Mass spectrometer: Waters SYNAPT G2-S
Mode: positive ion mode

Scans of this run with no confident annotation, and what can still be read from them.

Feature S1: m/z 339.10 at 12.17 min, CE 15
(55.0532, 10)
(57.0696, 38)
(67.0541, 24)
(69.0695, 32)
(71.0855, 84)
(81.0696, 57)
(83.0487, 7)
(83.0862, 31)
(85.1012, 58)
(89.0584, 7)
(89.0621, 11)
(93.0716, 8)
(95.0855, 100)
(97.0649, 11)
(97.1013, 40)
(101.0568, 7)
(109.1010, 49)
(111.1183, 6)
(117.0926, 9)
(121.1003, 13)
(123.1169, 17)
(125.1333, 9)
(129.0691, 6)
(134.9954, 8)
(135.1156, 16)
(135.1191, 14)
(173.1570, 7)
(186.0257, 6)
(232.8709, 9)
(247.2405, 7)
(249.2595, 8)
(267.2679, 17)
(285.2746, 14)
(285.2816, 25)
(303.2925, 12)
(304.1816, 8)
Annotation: Low-mass fragments fit 135.1156 C10H15+, 129.0691 C10H9+, 123.1169 C9H15+, 121.1003 C9H13+, 109.1010 C8H13+, 97.1013 C7H13+, 97.0649 C6H9O+, 95.0855 C7H11+, 89.0584 C4H9O2+, 85.1012 C6H13+, 83.0862 C6H11+, 81.0696 C6H9+, 71.0855 C5H11+, 69.0695 C5H9+, 67.0541 C5H7+, 57.0696 C4H9+, 55.0532 C4H7+. No formula scored well. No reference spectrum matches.

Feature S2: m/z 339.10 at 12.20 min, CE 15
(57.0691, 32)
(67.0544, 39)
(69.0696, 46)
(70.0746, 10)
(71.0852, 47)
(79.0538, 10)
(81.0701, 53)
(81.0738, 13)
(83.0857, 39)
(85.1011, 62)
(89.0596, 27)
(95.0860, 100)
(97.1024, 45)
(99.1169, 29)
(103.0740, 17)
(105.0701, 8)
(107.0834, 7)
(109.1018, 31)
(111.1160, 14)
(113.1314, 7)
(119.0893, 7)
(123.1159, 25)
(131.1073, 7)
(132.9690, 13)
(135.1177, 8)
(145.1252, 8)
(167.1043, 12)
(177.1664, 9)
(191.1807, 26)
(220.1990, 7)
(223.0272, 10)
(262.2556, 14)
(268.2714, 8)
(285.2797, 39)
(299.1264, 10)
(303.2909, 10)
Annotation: Low-mass fragments fit 123.1159 C9H15+, 113.1314 C8H17+, 111.1160 C8H15+, 109.1018 C8H13+, 105.0701 C8H9+, 99.1169 C7H15+, 95.0860 C7H11+, 89.0596 C4H9O2+, 85.1011 C6H13+, 83.0857 C6H11+, 81.0701 C6H9+, 79.0538 C6H7+, 71.0852 C5H11+, 69.0696 C5H9+, 67.0544 C5H7+, 57.0691 C4H9+. Commonly read as 89.0596 (polyethylene glycol unit), though other structures fit. No formula scored well. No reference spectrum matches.

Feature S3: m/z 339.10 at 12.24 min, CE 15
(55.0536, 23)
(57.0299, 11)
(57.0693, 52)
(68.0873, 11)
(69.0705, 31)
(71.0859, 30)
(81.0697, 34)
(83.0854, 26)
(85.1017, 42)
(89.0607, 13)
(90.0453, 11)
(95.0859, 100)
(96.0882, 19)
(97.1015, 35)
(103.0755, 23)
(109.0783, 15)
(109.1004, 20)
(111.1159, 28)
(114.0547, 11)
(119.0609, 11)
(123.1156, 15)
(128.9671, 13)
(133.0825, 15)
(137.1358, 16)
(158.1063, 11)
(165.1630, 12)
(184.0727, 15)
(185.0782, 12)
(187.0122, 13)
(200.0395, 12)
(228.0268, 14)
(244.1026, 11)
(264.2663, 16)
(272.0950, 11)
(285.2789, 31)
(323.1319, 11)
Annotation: Low-mass fragments fit 114.0547 C5H8NO2+, 111.1159 C8H15+, 109.1004 C8H13+, 103.0755 C5H11O2+, 97.1015 C7H13+, 95.0859 C7H11+, 85.1017 C6H13+, 83.0854 C6H11+, 81.0697 C6H9+, 71.0859 C5H11+, 69.0705 C5H9+, 57.0693 C4H9+, 55.0536 C4H7+. No formula scored well. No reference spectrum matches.

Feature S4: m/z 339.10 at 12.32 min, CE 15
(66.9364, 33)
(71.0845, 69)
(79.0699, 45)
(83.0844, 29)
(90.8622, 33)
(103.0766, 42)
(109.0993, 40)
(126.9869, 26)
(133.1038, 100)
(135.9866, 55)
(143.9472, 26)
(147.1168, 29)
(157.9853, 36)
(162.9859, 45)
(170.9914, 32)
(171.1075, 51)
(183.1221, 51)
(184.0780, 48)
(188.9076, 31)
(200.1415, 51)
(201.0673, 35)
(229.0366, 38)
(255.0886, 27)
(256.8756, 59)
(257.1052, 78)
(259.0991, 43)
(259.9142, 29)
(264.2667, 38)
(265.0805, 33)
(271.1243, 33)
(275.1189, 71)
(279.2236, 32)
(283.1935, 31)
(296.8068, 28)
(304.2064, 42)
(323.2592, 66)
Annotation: Low-mass fragments fit 147.1168 C11H15+, 83.0844 C6H11+, 71.0845 C5H11+. No formula scored well. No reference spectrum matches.

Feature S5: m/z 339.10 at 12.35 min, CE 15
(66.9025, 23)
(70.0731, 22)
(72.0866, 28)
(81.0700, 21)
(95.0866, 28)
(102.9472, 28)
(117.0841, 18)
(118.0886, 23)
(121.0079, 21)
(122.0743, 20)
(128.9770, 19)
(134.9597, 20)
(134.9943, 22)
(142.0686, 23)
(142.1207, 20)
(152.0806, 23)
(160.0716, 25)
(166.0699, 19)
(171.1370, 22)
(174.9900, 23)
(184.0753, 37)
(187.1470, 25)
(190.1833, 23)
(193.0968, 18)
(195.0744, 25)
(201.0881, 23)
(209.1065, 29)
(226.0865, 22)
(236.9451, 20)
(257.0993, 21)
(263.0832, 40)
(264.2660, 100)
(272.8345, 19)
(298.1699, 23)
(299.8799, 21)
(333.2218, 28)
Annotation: Low-mass fragments fit 81.0700 C6H9+. No formula scored well. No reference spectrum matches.

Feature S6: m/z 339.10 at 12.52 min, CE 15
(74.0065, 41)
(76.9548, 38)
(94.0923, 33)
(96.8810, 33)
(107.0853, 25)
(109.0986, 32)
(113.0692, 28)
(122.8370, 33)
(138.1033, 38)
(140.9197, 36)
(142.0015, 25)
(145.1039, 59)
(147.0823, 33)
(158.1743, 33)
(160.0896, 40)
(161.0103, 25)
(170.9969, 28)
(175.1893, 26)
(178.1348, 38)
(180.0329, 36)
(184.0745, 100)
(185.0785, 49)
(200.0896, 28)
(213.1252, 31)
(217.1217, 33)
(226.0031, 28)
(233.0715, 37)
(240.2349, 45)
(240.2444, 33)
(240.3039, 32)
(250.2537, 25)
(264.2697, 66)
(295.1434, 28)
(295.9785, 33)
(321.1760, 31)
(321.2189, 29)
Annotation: Low-mass fragments fit 107.0853 C8H11+. No formula scored well. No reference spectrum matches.

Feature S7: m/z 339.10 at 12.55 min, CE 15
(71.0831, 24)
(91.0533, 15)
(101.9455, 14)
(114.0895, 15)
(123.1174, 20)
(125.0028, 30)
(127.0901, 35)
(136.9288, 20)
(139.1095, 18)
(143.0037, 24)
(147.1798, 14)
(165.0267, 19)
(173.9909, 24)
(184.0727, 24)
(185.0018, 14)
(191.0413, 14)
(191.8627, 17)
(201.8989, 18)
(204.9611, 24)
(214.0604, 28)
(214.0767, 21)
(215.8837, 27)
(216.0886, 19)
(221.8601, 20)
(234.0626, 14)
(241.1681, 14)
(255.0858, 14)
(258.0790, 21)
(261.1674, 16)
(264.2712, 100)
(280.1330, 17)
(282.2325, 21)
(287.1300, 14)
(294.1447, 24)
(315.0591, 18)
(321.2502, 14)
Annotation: Low-mass fragments fit 123.1174 C9H15+, 91.0533 C7H7+. No formula scored well. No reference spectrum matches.

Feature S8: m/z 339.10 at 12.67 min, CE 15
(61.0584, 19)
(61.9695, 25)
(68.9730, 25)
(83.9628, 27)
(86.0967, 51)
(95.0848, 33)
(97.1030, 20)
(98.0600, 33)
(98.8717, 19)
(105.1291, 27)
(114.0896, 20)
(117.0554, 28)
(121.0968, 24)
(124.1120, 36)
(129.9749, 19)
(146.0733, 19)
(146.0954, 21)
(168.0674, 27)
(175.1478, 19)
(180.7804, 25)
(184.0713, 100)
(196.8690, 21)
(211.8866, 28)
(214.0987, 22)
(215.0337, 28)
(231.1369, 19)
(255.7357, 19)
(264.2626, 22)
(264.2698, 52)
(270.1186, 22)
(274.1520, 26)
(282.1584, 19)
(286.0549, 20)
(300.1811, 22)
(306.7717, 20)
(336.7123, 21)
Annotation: Low-mass fragments fit 146.0954 C10H12N+, 124.1120 C8H14N+, 95.0848 C7H11+, 86.0967 C5H12N+. No formula scored well. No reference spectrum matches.

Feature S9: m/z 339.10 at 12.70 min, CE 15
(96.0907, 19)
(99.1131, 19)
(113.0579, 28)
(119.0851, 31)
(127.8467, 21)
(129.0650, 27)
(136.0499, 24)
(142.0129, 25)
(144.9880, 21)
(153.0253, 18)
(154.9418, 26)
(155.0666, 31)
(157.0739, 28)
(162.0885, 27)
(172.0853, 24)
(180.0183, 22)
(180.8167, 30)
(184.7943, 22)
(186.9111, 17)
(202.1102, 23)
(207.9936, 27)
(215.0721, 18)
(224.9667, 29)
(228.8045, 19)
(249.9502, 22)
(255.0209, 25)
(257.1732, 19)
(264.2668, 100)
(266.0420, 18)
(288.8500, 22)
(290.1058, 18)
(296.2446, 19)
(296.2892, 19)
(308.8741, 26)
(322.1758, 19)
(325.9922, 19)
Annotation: Low-mass fragments fit 142.0129 C5H4NO4+, 129.0650 C5H9N2O2+, 119.0851 C9H11+. No formula scored well. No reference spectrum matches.

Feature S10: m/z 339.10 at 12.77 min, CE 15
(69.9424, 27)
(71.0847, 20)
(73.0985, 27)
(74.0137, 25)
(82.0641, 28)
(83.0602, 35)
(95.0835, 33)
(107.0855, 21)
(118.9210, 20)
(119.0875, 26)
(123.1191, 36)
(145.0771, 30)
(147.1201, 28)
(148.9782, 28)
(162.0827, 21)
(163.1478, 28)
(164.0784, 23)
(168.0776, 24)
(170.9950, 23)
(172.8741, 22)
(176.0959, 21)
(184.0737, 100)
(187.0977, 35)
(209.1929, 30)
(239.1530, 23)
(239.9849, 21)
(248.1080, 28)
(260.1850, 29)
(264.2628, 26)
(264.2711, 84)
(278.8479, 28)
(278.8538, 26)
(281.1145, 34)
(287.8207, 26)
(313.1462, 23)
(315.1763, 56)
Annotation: Low-mass fragments fit 163.1478 C12H19+, 107.0855 C8H11+, 83.0602 C4H7N2+, 82.0641 C5H8N+, 71.0847 C5H11+. No formula scored well. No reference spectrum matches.

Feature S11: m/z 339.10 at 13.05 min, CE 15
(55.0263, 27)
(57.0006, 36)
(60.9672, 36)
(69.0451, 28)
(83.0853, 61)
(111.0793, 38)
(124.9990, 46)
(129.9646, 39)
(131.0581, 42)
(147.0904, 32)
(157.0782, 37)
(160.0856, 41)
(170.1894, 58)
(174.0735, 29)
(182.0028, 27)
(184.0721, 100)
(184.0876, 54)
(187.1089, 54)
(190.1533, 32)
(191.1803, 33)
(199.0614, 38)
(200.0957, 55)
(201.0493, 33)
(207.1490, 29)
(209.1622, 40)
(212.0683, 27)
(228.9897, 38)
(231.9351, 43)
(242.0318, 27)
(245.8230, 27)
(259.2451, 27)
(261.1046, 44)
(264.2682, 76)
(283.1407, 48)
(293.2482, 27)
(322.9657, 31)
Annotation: Low-mass fragments fit 147.0904 C9H11N2+, 83.0853 C6H11+, 69.0451 C3H5N2+. No formula scored well. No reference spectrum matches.

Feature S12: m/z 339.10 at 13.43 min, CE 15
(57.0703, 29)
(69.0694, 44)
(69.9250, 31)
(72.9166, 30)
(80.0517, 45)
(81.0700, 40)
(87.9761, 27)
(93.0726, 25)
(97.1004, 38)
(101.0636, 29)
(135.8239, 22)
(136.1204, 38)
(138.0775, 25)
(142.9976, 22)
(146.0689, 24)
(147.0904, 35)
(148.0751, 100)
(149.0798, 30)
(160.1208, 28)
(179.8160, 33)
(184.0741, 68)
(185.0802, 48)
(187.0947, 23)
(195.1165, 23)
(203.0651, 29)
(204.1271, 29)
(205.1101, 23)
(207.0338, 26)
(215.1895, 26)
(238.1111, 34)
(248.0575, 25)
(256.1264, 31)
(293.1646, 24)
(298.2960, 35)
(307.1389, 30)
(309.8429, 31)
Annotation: Low-mass fragments fit 142.9976 C5H3O5+, 97.1004 C7H13+, 81.0700 C6H9+, 69.0694 C5H9+, 57.0703 C4H9+. No formula scored well. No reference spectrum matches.

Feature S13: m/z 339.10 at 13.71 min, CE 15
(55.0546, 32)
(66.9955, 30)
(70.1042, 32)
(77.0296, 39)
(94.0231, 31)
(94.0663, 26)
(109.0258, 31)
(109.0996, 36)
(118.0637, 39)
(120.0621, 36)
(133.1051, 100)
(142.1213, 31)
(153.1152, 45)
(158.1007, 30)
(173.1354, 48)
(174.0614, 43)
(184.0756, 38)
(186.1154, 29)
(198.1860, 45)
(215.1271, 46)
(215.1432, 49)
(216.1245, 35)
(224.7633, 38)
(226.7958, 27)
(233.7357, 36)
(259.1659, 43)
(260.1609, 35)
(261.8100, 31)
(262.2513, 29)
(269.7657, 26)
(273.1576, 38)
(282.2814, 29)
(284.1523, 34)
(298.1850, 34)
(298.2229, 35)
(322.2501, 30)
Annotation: Low-mass fragments fit 55.0546 C4H7+. No formula scored well. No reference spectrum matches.

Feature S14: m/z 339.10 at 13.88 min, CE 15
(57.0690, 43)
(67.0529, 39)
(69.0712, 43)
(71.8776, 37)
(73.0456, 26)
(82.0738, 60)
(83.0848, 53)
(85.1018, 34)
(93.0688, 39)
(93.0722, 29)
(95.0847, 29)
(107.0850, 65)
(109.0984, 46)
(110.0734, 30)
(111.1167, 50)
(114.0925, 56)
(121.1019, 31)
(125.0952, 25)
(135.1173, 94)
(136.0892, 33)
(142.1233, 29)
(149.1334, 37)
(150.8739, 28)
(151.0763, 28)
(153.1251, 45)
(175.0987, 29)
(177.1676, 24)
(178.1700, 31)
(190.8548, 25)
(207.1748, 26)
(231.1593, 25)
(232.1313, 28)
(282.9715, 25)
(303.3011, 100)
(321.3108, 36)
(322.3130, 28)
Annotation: Low-mass fragments fit 135.1173 C10H15+, 111.1167 C8H15+, 107.0850 C8H11+, 95.0847 C7H11+, 85.1018 C6H13+, 83.0848 C6H11+, 57.0690 C4H9+. No formula scored well. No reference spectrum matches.

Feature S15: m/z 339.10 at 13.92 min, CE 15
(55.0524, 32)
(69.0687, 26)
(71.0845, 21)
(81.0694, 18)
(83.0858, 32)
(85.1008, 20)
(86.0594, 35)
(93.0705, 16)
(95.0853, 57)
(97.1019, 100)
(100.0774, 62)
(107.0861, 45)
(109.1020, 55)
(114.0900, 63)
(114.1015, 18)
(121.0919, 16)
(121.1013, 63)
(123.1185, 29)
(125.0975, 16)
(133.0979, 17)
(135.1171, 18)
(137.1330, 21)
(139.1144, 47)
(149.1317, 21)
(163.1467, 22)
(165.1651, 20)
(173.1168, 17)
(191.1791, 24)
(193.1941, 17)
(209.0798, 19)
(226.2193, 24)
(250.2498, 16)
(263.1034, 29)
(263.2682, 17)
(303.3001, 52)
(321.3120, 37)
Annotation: Low-mass fragments fit 149.1317 C11H17+, 137.1330 C10H17+, 135.1171 C10H15+, 121.1013 C9H13+, 114.1015 C5H12N3+, 107.0861 C8H11+, 97.1019 C7H13+, 95.0853 C7H11+, 93.0705 C7H9+, 86.0594 C4H8NO+, 85.1008 C6H13+, 83.0858 C6H11+, 81.0694 C6H9+, 71.0845 C5H11+, 69.0687 C5H9+. No formula scored well. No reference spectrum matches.

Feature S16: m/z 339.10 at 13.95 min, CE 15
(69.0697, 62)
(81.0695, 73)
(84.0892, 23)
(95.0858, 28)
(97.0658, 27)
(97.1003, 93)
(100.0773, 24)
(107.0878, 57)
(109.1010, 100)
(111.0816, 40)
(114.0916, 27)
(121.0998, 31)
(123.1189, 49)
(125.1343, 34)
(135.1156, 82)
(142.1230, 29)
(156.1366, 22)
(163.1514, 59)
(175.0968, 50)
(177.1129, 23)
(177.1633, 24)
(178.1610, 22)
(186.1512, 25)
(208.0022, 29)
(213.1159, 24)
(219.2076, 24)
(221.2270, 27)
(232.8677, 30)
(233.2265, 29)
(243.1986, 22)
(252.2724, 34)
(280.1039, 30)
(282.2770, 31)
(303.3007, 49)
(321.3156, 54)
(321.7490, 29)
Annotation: Low-mass fragments fit 142.1230 C8H16NO+, 114.0916 C6H12NO+, 109.1010 C8H13+, 97.1003 C7H13+, 95.0858 C7H11+, 81.0695 C6H9+, 69.0697 C5H9+. No formula scored well. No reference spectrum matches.

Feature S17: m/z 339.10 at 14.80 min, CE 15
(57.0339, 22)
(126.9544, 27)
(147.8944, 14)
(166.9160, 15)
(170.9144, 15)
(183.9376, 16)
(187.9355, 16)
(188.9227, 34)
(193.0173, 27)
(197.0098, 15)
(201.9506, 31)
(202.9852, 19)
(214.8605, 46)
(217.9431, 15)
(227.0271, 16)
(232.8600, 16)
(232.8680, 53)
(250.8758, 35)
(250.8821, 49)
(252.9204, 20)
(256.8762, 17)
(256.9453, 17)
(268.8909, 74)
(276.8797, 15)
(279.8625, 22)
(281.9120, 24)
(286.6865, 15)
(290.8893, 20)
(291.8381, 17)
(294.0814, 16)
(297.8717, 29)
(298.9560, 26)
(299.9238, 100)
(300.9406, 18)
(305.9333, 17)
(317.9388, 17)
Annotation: Low-mass fragments fit 57.0339 C3H5O+. No formula scored well. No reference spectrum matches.
